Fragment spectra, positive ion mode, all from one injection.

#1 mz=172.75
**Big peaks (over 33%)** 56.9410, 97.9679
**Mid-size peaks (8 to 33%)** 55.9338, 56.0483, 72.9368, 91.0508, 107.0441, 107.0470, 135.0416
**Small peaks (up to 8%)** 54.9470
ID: Likely inorganic or metal-containing ion. Estimated probability 0.80. Eluted at 487 s.

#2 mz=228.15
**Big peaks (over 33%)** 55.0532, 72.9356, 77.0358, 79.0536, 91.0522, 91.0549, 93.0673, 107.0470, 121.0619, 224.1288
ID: Unassigned. Eluted at 487 s.

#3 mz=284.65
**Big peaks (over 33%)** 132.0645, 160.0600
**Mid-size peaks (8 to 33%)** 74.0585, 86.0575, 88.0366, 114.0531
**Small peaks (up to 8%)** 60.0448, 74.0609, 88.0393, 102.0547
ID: By mass alone: 60.0448 C2H6NO+. Eluted at 488 s.

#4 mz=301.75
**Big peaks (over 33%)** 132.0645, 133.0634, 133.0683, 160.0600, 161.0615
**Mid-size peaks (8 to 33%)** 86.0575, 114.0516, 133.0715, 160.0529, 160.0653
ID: Unassigned. Eluted at 488 s.

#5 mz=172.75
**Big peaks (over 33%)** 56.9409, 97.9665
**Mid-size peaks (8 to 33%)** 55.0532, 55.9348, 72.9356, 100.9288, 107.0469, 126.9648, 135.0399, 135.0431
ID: Likely inorganic or metal-containing ion. Estimated probability 0.80. Eluted at 488 s.

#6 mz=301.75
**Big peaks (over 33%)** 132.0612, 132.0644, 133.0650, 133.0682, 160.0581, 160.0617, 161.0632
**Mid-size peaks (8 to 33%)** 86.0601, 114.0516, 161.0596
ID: By mass alone: 86.0601 C4H8NO+. Eluted at 488 s.

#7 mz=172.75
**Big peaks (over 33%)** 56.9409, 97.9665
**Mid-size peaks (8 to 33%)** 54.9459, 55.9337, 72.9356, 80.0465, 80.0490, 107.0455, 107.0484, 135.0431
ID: Likely inorganic or metal-containing ion. Estimated probability 0.80. Eluted at 489 s.

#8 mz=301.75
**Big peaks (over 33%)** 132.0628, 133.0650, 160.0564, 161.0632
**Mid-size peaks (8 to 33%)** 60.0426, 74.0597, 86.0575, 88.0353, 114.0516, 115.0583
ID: By mass alone: 74.0597 C3H8NO+. Eluted at 489 s.

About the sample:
Organism listed for the study: Water
This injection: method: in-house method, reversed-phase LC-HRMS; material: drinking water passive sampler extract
Tags: Network
